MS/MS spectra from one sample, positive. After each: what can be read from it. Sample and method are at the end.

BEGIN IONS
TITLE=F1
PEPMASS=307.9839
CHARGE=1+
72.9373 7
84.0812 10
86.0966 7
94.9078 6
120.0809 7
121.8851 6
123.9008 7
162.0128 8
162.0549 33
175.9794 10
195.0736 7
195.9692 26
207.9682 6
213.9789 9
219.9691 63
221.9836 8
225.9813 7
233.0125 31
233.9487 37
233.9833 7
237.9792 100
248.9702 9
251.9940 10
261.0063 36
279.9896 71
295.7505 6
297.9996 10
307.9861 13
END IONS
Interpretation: Reads as inorganic or metal-containing ion. Estimated probability 0.80. RT = 103 s

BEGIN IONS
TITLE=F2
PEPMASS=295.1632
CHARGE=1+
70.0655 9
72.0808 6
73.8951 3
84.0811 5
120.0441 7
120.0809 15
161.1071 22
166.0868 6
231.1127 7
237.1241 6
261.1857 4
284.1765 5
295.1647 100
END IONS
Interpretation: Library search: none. No confident formula. By mass alone: 161.1071 C10H13N2+, 84.0811 C5H10N+, 72.0808 C4H10N+, 70.0655 C4H8N+. Often a marker: 84.0811 (lysine or pipecolate immonium), 70.0655 (proline immonium); isomers are possible. RT = 108 s

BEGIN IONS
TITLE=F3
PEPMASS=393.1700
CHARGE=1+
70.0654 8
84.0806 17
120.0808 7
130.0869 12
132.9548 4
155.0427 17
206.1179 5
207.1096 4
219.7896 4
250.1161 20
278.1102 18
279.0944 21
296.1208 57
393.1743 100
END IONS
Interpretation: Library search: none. No confident formula. By mass alone: 120.0808 C8H10N+, 84.0806 C5H10N+, 70.0654 C4H8N+. Often a marker: 84.0806 (lysine or pipecolate immonium); isomers are possible. RT = 113 s

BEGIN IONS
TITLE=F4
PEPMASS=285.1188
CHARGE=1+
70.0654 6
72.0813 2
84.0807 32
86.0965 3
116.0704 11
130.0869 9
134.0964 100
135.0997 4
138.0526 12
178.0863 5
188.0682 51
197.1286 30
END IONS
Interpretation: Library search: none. Tentative formulas, best first: C11H17N4O5+, score 0.74. Top candidate: [M+H]+ of C11H16N4O5. Assuming C11H17N4O5+: fragments: 197.1286 C10H17N2O2+, 178.0863 C10H12NO2+, 134.0964 C9H12N+, 130.0869 C6H12NO2+, 116.0704 C5H10NO2+, 84.0807 C5H10N+, 70.0654 C4H8N+. RT = 113 s

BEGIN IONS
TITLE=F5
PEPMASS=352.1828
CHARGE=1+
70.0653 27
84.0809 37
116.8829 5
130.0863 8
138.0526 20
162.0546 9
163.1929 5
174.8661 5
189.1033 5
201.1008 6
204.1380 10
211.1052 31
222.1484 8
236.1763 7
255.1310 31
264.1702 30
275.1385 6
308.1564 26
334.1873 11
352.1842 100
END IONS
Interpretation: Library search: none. No confident formula. By mass alone: 130.0863 C6H12NO2+, 84.0809 C5H10N+, 70.0653 C4H8N+. Often a marker: 84.0809 (lysine or pipecolate immonium), 70.0653 (proline immonium); isomers are possible. RT = 114 s

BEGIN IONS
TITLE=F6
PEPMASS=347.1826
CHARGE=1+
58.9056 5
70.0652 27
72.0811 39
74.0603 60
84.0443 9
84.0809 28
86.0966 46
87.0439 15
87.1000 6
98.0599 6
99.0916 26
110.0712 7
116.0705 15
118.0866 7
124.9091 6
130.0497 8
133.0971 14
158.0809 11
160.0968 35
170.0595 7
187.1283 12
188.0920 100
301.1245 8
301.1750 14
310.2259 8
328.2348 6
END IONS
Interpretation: Best ion formula, uncertain: C15H28N3O4S+. The selected precursor is its M+1 isotope peak. Estimated probability 0.53. RT = 115 s

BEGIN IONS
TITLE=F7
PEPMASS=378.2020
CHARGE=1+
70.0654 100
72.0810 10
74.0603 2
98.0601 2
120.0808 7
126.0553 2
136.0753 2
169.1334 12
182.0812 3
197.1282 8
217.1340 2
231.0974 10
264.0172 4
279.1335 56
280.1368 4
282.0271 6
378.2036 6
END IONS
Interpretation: [M+H]+ of C19H27N3O5; a weak lead is Val-Pro-Tyr, CC(C)C(N)C(=O)N1CCCC1C(=O)NC(Cc1ccc(O)cc1)C(=O)O or something close to it. Class: Carboxylic acids and derivatives. This scan alone may not settle the call. Estimated probability 0.59. RT = 115 s.
Possible structures for C19H27N3O5 [M+H]+ (probability): Val-Pro-Tyr, CC(C)C(N)C(=O)N1CCCC1C(=O)NC(Cc1ccc(O)cc1)C(=O)O: 59%; other: 41%
Fragment ions: 70.0654 C4H8N+; 72.0810 C4H10N+; 120.0808 C8H10N+; 169.1334 C9H17N2O+; 197.1282 C10H17N2O2+; 231.0974 C9H15N2O5+; 279.1335 C14H19N2O4+ loss of C5H9NO; 378.2036 C19H28N3O5+ precursor

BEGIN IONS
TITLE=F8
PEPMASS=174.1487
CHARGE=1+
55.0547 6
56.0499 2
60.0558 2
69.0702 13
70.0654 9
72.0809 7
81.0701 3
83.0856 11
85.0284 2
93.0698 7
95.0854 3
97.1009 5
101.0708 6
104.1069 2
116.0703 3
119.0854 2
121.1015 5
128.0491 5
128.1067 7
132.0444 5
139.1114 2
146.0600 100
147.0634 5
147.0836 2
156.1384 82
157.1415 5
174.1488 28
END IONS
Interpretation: The ion is C9H20NO2+. Estimated probability 1.00. RT = 118 s.
Fragment ions: 55.0547 C4H7+; 69.0702 C5H9+; 70.0654 C4H8N+; 72.0809 C4H10N+; 83.0856 C6H11+ loss of C3H9NO2; 93.0698 C7H9+ loss of C2H11NO2; 97.1009 C7H13+ loss of C2H7NO2; 121.1015 C9H13+ loss of 2 H2O + NH3; 128.1067 C7H14NO+ loss of C2H6O; 156.1384 C9H18NO+ loss of H2O; 174.1488 C9H20NO2+ precursor

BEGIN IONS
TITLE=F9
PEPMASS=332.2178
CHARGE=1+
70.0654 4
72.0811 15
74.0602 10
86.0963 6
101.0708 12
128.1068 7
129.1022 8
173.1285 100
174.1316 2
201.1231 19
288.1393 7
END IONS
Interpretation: Likely formula C15H29N3O5 ([M+H]+, ion C15H30N3O5+). Estimated probability 1.00. RT = 120 s.
Possible structures for C15H29N3O5 [M+H]+ (probability): Thr-Val-Leu, CC(C)CC(NC(=O)C(NC(=O)C(N)C(C)O)C(C)C)C(=O)O: 21%; Thr-Val-Ile, CCC(C)C(NC(=O)C(NC(=O)C(N)C(C)O)C(C)C)C(=O)O: 9%; other: 70%
Fragment ions: 70.0654 C4H8N+; 72.0811 C4H10N+; 74.0602 C3H8NO+; 86.0963 C5H12N+; 101.0708 C4H9N2O+; 128.1068 C7H14NO+; 129.1022 C6H13N2O+; 173.1285 C8H17N2O2+; 201.1231 C9H17N2O3+

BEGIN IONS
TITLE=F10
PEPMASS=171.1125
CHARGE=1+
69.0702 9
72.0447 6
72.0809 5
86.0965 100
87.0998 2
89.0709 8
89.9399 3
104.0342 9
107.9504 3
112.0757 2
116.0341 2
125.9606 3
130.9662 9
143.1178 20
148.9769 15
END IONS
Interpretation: Likely formula C8H14N2O2 ([M+H]+, ion C8H15N2O2+). Estimated probability 0.71. RT = 127 s.
Possible structures for C8H14N2O2 [M+H]+ (probability): 2-methyl-5-propan-2-yl-2,5-dihydropyrazine-3,6-diol, CC1N=C(O)C(C(C)C)N=C1O: 6%; 3-(2-methylpropyl)piperazine-2,5-dione, CC(C)CC1NC(=O)CNC1=O: 4%; other: 90%
Fragment ions: 69.0702 C5H9+; 72.0447 C3H6NO+ loss of C5H9NO; 72.0809 C4H10N+ loss of C4H5NO2; 86.0965 C5H12N+ loss of C3H3NO2; 89.0709 C3H9N2O+ loss of C5H6O; 143.1178 C7H15N2O+ loss of CO

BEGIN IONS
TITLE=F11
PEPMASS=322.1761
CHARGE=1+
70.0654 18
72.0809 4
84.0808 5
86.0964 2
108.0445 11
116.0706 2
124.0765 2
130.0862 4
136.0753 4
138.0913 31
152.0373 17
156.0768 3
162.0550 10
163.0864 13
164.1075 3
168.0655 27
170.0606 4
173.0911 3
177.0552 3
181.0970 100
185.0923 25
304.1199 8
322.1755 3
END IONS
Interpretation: Best ion formula, uncertain: C16H24N3O4+. The call may need more than this one scan. Estimated probability 0.64. RT = 131 s.
Fragment ions: 70.0654 C4H8N+; 84.0808 C5H10N+; 108.0445 C6H6NO+; 130.0862 C6H12NO2+; 138.0913 C8H12NO+; 162.0550 C9H8NO2+; 163.0864 C9H11N2O+; 168.0655 C8H10NO3+; 181.0970 C9H13N2O2+; 185.0923 C8H13N2O3+; 322.1755 C16H24N3O4+ precursor

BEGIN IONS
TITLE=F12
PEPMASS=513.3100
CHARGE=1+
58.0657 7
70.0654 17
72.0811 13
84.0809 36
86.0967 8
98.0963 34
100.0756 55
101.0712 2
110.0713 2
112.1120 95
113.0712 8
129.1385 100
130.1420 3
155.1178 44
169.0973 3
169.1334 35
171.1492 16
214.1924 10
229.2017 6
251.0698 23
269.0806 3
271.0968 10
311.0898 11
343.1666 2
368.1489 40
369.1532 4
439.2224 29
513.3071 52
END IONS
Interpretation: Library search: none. Tentative formulas, best first: C25H45N4O5S+, score 0.09. By mass alone: 171.1492 C9H19N2O+, 169.1334 C9H17N2O+, 155.1178 C8H15N2O+, 129.1385 C7H17N2+, 113.0712 C5H9N2O+, 112.1120 C7H14N+, 100.0756 C5H10NO+, 98.0963 C6H12N+, 86.0967 C5H12N+, 84.0809 C5H10N+, 72.0811 C4H10N+, 70.0654 C4H8N+, 58.0657 C3H8N+. Often a marker: 84.0809 (lysine or pipecolate immonium), 70.0654 (proline immonium); isomers are possible. RT = 135 s

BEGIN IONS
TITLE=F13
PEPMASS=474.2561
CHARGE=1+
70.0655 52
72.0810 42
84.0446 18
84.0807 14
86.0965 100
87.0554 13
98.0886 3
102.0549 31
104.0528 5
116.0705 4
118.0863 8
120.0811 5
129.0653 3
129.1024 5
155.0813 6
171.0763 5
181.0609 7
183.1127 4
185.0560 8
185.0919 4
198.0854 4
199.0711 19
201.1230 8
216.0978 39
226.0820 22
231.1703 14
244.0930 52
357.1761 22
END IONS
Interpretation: Best ion formula, uncertain: C20H36N5O8+. This scan alone may not settle the call. Estimated probability 0.73. RT = 139 s.
Fragment ions: 70.0655 C4H8N+; 72.0810 C4H10N+; 84.0446 C4H6NO+; 84.0807 C5H10N+; 86.0965 C5H12N+; 87.0554 C3H7N2O+; 102.0549 C4H8NO2+; 116.0705 C5H10NO2+; 118.0863 C5H12NO2+; 120.0811 C8H10N+; 129.1024 C6H13N2O+; 155.0813 C7H11N2O2+; 171.0763 C7H11N2O3+; 181.0609 C8H9N2O3+; 183.1127 C9H15N2O2+; 185.0560 C7H9N2O4+; 199.0711 C8H11N2O4+; 201.1230 C9H17N2O3+; 216.0978 C8H14N3O4+; 226.0820 C9H12N3O4+; 231.1703 C11H23N2O3+; 244.0930 C9H14N3O5+; 357.1761 C15H25N4O6+

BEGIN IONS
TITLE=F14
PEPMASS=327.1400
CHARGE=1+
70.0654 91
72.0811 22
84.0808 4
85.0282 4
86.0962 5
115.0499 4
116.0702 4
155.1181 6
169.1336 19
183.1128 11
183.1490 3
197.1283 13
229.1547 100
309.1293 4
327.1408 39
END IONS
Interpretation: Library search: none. Tentative formulas, best first: C11H23N2O9+, score 0.18. By mass alone: 72.0811 C4H10N+, 70.0654 C4H8N+. Often a marker: 70.0654 (proline immonium); isomers are possible. RT = 141 s

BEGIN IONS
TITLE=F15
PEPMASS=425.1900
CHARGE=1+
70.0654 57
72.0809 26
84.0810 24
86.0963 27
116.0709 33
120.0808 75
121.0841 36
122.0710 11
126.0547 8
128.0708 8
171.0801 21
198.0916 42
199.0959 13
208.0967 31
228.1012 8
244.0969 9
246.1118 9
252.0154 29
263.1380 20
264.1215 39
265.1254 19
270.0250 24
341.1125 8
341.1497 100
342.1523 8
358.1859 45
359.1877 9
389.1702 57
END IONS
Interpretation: Likely formula C20H28N2O8 ([M+H]+, ion C20H29N2O8+). Estimated probability 0.82. RT = 144 s.
Possible structures for C20H28N2O8 [M+H]+ (probability): O=C(CNC(Cc1ccccc1)C(=O)N1CCCC1C(=O)O)C(O)C(O)C(O)CO (in silico): 12%; O=C(O)C1CCCN1C(=O)C(Cc1ccccc1)NCC1(O)OC(CO)C(O)C1O (in silico): 4%; other: 84%
Fragment ions: 70.0654 C4H8N+; 72.0809 C4H10N+; 84.0810 C5H10N+; 86.0963 C5H12N+; 116.0709 C5H10NO2+; 120.0808 C8H10N+; 126.0547 C6H8NO2+; 128.0708 C6H10NO2+; 171.0801 C12H11O+; 198.0916 C13H12NO+; 208.0967 C11H14NO3+; 228.1012 C14H14NO2+; 244.0969 C14H14NO3+; 246.1118 C14H16NO3+; 263.1380 C14H19N2O3+; 270.0250 C10H8NO8+; 341.1125 C18H17N2O5+ loss of C2H12O3; 341.1497 C19H21N2O4+ loss of CH8O4; 358.1859 C17H28NO7+ loss of C3HNO; 389.1702 C20H25N2O6+ loss of 2 H2O

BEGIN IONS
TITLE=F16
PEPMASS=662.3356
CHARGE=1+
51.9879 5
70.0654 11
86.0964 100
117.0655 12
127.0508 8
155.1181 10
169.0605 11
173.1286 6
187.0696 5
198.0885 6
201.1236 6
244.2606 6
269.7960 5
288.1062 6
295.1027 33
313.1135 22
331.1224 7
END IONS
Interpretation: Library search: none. No confident formula. By mass alone: 173.1286 C8H17N2O2+, 169.0605 C7H9N2O3+, 155.1181 C8H15N2O+, 117.0655 C4H9N2O2+, 86.0964 C5H12N+, 70.0654 C4H8N+. Often a marker: 86.0964 (leucine or isoleucine immonium); isomers are possible. RT = 149 s

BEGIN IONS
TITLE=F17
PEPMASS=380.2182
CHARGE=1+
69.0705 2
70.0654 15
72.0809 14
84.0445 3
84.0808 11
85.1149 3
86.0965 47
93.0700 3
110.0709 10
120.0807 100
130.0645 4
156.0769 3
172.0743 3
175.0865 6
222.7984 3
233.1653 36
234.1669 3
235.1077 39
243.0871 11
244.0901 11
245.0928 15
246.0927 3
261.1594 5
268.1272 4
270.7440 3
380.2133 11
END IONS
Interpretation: [M+H]+ of C19H29N3O5; a weak lead is Leu-Thr-Phe, CC(C)CC(N)C(=O)NC(C(=O)NC(Cc1ccccc1)C(=O)O)C(C)O or something close to it. Estimated probability 0.51. RT = 149 s.
Fragment ions: 70.0654 C4H8N+; 72.0809 C4H10N+; 84.0808 C5H10N+; 86.0965 C5H12N+; 110.0709 C5H8N3+; 120.0807 C8H10N+; 175.0865 C10H11N2O+; 233.1653 C14H21N2O+; 235.1077 C12H15N2O3+; 261.1594 C15H21N2O2+

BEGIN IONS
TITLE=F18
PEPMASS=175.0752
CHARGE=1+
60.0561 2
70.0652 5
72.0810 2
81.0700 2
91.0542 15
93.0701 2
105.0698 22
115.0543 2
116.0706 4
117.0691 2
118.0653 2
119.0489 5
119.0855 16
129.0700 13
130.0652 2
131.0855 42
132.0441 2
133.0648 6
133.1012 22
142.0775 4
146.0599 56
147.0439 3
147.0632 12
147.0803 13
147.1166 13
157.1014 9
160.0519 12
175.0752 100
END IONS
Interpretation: The ion is C11H11O2+. Estimated probability 0.99. RT = 151 s.
Fragment ions: 91.0542 C7H7+ loss of C4H4O2; 105.0698 C8H9+ loss of C3H2O2; 119.0489 C8H7O+ loss of C3H4O; 119.0855 C9H11+ loss of C2O2; 129.0700 C10H9+ loss of CH2O2; 131.0855 C10H11+ loss of CO2; 133.0648 C9H9O+ loss of C2H2O; 147.0439 C9H7O2+ loss of C2H4; 147.0803 C10H11O+ loss of CO; 160.0519 C10H8O2+•; 175.0752 C11H11O2+ precursor

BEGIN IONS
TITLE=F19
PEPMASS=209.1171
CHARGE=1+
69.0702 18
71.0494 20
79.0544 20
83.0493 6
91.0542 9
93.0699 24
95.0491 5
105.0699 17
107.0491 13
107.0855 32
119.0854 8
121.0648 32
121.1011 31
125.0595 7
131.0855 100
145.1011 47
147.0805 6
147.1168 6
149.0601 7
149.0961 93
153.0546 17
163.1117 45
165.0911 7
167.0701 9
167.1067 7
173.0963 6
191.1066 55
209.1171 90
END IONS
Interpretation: [M+H-H2O]+ of C12H18O4; a weak lead is 12-hydroxyjasmonic acid, O=C(O)CC1CCC(=O)C1CC=CCCO or something close to it. Estimated probability 0.65. RT = 152 s.
Possible structures for C12H18O4 [M+H-H2O]+ (probability): 12-hydroxyjasmonic acid, O=C(O)CC1CCC(=O)C1CC=CCCO: 23%; 4'-hydroxyjasmonic acid, CC(O)C=CCC1C(=O)CCC1CC(=O)O: 6%; other: 71%
Fragment ions: 69.0702 C5H9+; 71.0494 C4H7O+; 79.0544 C6H7+; 83.0493 C5H7O+; 91.0542 C7H7+; 93.0699 C7H9+; 95.0491 C6H7O+; 105.0699 C8H9+; 107.0491 C7H7O+; 107.0855 C8H11+; 119.0854 C9H11+ loss of C3H6O3; 121.0648 C8H9O+ loss of C4H8O2; 121.1011 C9H13+ loss of C3H4O3; 125.0595 C7H9O2+ loss of C5H8O; 131.0855 C10H11+ loss of C2H6O3; 145.1011 C11H13+ loss of CH2O2 + H2O; 147.0805 C10H11O+ loss of C2H6O2; 147.1168 C11H15+ loss of CH2O3; 149.0601 C9H9O2+ loss of C3H8O; 149.0961 C10H13O+ loss of C2H4O2; 153.0546 C8H9O3+ loss of C4H8; 163.1117 C11H15O+ loss of CH2O2; 165.0911 C10H13O2+ loss of C2H4O; 167.0701 C9H11O3+ loss of C3H6; 167.1067 C10H15O2+ loss of C2H2O; 173.0963 C12H13O+ loss of 2 H2O; 191.1066 C12H15O2+ loss of H2O; 209.1171 C12H17O3+ precursor

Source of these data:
Organism: Homo sapiens
MS platform: Q Exactive
Preparation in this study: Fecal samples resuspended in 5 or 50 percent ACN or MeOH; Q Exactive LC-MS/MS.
Sample metadata: material: feces; extract: 5% acetonitrile
Data set: Fecal characterization test dataset
